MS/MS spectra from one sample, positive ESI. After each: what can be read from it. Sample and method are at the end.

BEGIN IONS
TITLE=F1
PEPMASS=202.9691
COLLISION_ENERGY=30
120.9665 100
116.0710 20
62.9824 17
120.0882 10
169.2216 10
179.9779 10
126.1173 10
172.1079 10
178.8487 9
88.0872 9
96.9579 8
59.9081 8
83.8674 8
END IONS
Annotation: Reads as inorganic or metal-containing ion. Estimated probability 0.80. Retention time: 1238 s.

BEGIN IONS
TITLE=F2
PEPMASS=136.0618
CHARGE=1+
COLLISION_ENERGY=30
136.0620 100 C5H6N5+ precursor
119.0355 3 C5H3N4+ loss of NH3
94.0405 1 C4H4N3+ loss of CH2N2
END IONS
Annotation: The ion is C5H6N5+. Estimated probability 1.00. Retention time: 1239 s.

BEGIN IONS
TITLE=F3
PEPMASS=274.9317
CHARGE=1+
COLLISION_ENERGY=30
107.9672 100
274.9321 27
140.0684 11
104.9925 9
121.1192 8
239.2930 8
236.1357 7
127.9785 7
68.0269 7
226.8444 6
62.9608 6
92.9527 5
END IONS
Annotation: Reads as inorganic or metal-containing ion. A better scan would help confirm this. Estimated probability 0.78. Retention time: 1241 s.

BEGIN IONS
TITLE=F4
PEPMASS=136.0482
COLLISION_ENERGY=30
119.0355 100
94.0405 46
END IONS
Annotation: The ion is C4H7N3NaO+. Another ion of the same compound would help confirm this. The spectrum may be mixed. Retention time: 1242 s.

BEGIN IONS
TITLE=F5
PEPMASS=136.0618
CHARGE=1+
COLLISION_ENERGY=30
136.0620 100 C5H6N5+ precursor
119.0355 3 C5H3N4+ loss of NH3
94.0405 2 C4H4N3+ loss of CH2N2
END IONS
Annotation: The ion is C5H6N5+. Estimated probability 1.00. Retention time: 1243 s.

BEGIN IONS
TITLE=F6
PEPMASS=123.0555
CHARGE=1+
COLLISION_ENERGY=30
123.0556 100 C6H7N2O+ precursor
80.0501 16 C5H6N+ loss of HNCO
96.0449 5 C5H6NO+ loss of HCN
106.0292 1 C6H4NO+ loss of NH3
78.0345 1 C5H4N+ loss of CH3NO
END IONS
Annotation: [M+H]+ of C6H6N2O; best candidate, uncertain: Nicotinamide, NC(=O)c1cccnc1. Likely class: Pyridines and derivatives. Estimated probability 0.65. Retention time: 1246 s.
Ranked candidates for C6H6N2O [M+H]+: 65% Nicotinamide, NC(=O)c1cccnc1 | 35% not listed

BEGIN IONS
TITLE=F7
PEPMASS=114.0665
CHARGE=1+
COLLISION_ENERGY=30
114.0665 100 C4H8N3O+ precursor
86.0718 13 C3H8N3+ loss of CO
72.0451 2 C3H6NO+ loss of CH2N2
86.0606 2
104.0823 1
72.0814 1
96.0812 1
79.0548 1
58.0657 1 C3H8N+ loss of CN2O
97.0766 1
END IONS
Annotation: Tentatively Creatinine, CN1CC(=O)NC1=N or a related isomer (C4H7N3O, [M+H]+). Likely class: Carboxylic acids and derivatives. Estimated probability 0.53. Retention time: 1251 s.
Ranked candidates: 38% Creatinine, CN1CC(=O)NC1=N as [M+H]+ | 7% Creatine, CN(CC(=O)O)C(=N)N as [M+H-H2O]+ | 55% not listed

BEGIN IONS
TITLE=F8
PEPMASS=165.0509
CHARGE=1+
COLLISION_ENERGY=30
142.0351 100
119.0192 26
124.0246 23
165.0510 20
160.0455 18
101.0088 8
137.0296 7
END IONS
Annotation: Reads as magnesium adduct ion (MgC6H9N2O2+). Estimated probability 0.94. Retention time: 1252 s.

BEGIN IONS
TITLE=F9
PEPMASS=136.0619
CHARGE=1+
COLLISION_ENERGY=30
136.0619 100 C5H6N5+ precursor
119.0354 3 C5H3N4+ loss of NH3
94.0404 1 C4H4N3+ loss of CH2N2
END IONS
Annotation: The ion is C5H6N5+. Possibly formed in the source. Estimated probability 1.00. Retention time: 1253 s.

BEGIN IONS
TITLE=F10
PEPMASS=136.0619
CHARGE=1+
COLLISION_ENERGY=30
136.0621 100 C5H6N5+ precursor
119.0356 3 C5H3N4+ loss of NH3
94.0406 1 C4H4N3+ loss of CH2N2
END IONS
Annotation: The ion is C5H6N5+. Possibly formed in the source. Estimated probability 1.00. Retention time: 1257 s.

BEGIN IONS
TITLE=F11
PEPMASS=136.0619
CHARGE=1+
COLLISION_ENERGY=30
136.0620 100 C5H6N5+ precursor
119.0355 3 C5H3N4+ loss of NH3
94.0405 1 C4H4N3+ loss of CH2N2
END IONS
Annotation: The ion is C5H6N5+. Estimated probability 1.00. Retention time: 1271 s.

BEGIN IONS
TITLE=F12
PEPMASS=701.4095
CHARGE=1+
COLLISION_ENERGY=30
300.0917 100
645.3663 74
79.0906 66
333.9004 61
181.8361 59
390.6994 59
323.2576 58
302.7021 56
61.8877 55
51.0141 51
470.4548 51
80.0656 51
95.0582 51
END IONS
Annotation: The ion is C42H63KO4P+. Another ion of the same compound would help confirm this. Retention time: 1272 s.

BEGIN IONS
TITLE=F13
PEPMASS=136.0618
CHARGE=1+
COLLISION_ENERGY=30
136.0620 100 C5H6N5+ precursor
119.0355 3 C5H3N4+ loss of NH3
94.0405 1 C4H4N3+ loss of CH2N2
END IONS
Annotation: The ion is C5H6N5+. Estimated probability 1.00. Retention time: 1275 s.

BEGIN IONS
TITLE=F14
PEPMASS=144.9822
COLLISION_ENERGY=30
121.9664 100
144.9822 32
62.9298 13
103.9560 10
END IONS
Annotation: Reads as inorganic or metal-containing ion. Estimated probability 0.80. Retention time: 1275 s.

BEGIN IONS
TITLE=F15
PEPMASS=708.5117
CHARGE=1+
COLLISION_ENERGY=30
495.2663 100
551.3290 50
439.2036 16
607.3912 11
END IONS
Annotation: Candidate ion formulas, none certain: C44H71NO4P+, score 0.29. Retention time: 1277 s.

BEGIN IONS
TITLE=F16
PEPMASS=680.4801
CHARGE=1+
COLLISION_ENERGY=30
495.2662 100 C30H40O4P+
551.3289 46 C34H48O4P+
439.2034 18 C26H32O4P+
607.3916 7 C38H56O4P+ loss of C4H11N
END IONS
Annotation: Tentatively Tris(2,4-di-tert-butylphenyl)phosphate, CC(C)(C)c1ccc(OP(=O)(Oc2ccc(C(C)(C)C)cc2C(C)(C)C)Oc2ccc(C(C)(C)C)cc2C(C)(C)C)c(C(C)(C)C)c1 or a related isomer (C42H63O4P, [M+NH4]+). Likely class: Organic phosphoric acids and derivatives. Estimated probability 0.63. Retention time: 1277 s.
Ranked candidates for C42H63O4P [M+NH4]+: 32% Tris(2,4-di-tert-butylphenyl)phosphate, CC(C)(C)c1ccc(OP(=O)(Oc2ccc(C(C)(C)C)cc2C(C)(C)C)Oc2ccc(C(C)(C)C)cc2C(C)(C)C)c(C(C)(C)C)c1 | 68% not listed

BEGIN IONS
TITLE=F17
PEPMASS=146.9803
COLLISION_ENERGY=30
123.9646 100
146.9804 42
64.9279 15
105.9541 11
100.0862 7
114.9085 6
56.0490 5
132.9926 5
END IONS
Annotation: Reads as magnesium adduct ion (MgC2H4N2O2Cl+). Estimated probability 0.69. Retention time: 1290 s.

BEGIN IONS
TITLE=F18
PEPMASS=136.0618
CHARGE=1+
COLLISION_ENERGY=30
136.0619 100 C5H6N5+ precursor
119.0355 3 C5H3N4+ loss of NH3
94.0405 1 C4H4N3+ loss of CH2N2
END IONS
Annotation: The ion is C5H6N5+. Estimated probability 1.00. Retention time: 1292 s.

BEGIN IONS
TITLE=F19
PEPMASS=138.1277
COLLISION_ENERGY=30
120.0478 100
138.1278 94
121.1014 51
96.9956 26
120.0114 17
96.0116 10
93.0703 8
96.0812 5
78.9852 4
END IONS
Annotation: The ion is C9H16N+. The spectrum may be mixed. Retention time: 1297 s.

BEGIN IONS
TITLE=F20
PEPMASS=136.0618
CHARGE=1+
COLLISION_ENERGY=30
136.0620 100 C5H6N5+ precursor
119.0355 3 C5H3N4+ loss of NH3
94.0405 1 C4H4N3+ loss of CH2N2
END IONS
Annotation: The ion is C5H6N5+. Estimated probability 1.00. Retention time: 1303 s.

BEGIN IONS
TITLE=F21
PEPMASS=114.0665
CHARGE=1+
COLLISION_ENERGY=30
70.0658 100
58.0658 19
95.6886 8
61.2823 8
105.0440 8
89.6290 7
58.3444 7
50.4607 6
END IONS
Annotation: Ion C4H8N3O+, likely [M+H]+ of C4H7N3O; structure open. Retention time: 1307 s.

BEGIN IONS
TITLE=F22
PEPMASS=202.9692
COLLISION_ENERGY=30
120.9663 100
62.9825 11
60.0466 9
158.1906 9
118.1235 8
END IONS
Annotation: Reads as inorganic or metal-containing ion. Estimated probability 0.65. Retention time: 1311 s.

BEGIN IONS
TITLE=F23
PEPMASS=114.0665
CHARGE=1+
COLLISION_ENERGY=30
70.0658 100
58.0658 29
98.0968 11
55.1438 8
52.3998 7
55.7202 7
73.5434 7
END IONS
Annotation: Ion C4H8N3O+, likely [M+H]+ of C4H7N3O; structure open. Retention time: 1313 s.

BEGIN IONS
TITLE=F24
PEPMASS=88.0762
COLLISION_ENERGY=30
88.0763 100 C4H10NO+ precursor
70.0658 51 C4H8N+ loss of H2O
59.0498 9 C3H7O+ loss of CH3N
71.0498 8 C4H7O+ loss of NH3
58.0659 3 C3H8N+ loss of CH2O
71.0611 2
END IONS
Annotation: Ion C4H10NO+, likely [M+H]+ of C4H9NO; structure open. Estimated probability 0.86. Retention time: 1313 s.
Ranked candidates for C4H9NO [M+H]+: 12% 3-aminobut-3-en-2-ol, C=C(N)C(C)O | 4% 1-aminobut-3-en-1-ol, C=CCC(N)O | 4% 2-methylazetidin-2-ol, CC1(O)CCN1 | 80% not listed

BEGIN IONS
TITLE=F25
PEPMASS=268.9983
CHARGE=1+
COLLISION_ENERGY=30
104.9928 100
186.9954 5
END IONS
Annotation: Reads as salt cluster ion (C6H9O6Na4+). A better scan would help confirm this. Estimated probability 0.95. Retention time: 1321 s.

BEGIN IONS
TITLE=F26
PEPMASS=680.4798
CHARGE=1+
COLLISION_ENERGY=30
495.2660 100 C30H40O4P+
551.3286 43 C34H48O4P+
439.2031 18 C26H32O4P+
607.3911 8 C38H56O4P+ loss of C4H11N
END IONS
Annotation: Tentatively Tris(2,4-di-tert-butylphenyl)phosphate, CC(C)(C)c1ccc(OP(=O)(Oc2ccc(C(C)(C)C)cc2C(C)(C)C)Oc2ccc(C(C)(C)C)cc2C(C)(C)C)c(C(C)(C)C)c1 or a related isomer (C42H63O4P, [M+NH4]+). Likely class: Organic phosphoric acids and derivatives. Estimated probability 0.63. Retention time: 1323 s.
Ranked candidates for C42H63O4P [M+NH4]+: 32% Tris(2,4-di-tert-butylphenyl)phosphate, CC(C)(C)c1ccc(OP(=O)(Oc2ccc(C(C)(C)C)cc2C(C)(C)C)Oc2ccc(C(C)(C)C)cc2C(C)(C)C)c(C(C)(C)C)c1 | 68% not listed

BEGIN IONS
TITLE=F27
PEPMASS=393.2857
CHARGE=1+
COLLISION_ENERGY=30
376.2596 100 C21H34N3O3+ loss of NH3
END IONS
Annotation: Tentative composition C21H37N4O3+. Estimated probability 0.72. Retention time: 1324 s.

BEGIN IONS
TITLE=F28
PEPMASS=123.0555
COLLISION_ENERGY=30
123.0557 100 C6H7N2O+ precursor
80.0502 17 C5H6N+ loss of HNCO
96.0450 5 C5H6NO+ loss of HCN
106.0292 2 C6H4NO+ loss of NH3
78.0345 1 C5H4N+ loss of CH3NO
END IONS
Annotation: [M+H]+ of C6H6N2O; best candidate, uncertain: Nicotinamide, NC(=O)c1cccnc1. Estimated probability 0.64. Retention time: 1334 s.
Ranked candidates for C6H6N2O [M+H]+: 64% Nicotinamide, NC(=O)c1cccnc1 | 36% not listed

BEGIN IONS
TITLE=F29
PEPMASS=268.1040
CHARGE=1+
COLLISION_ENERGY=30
136.0620 100 C5H6N5+
END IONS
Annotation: [M+H]+ of C10H13N5O4; best candidate, uncertain: Adenosine, Nc1ncnc2c1ncn2C1OC(CO)C(O)C1O. Likely class: Purine nucleosides. Estimated probability 0.64. Retention time: 1336 s.
Ranked candidates for C10H13N5O4 [M+H]+: 64% Adenosine, Nc1ncnc2c1ncn2C1OC(CO)C(O)C1O | 36% not listed

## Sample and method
Source: Mus musculus
Mass spectrometer: Thermo Q Exactive HF-X Orbitrap
Extract: acetonitrile/methanol/water 4/4/2
Genotype: wild type
Treatment: fed (control)
Material: Liver
Method: HILIC positive mode
Dataset: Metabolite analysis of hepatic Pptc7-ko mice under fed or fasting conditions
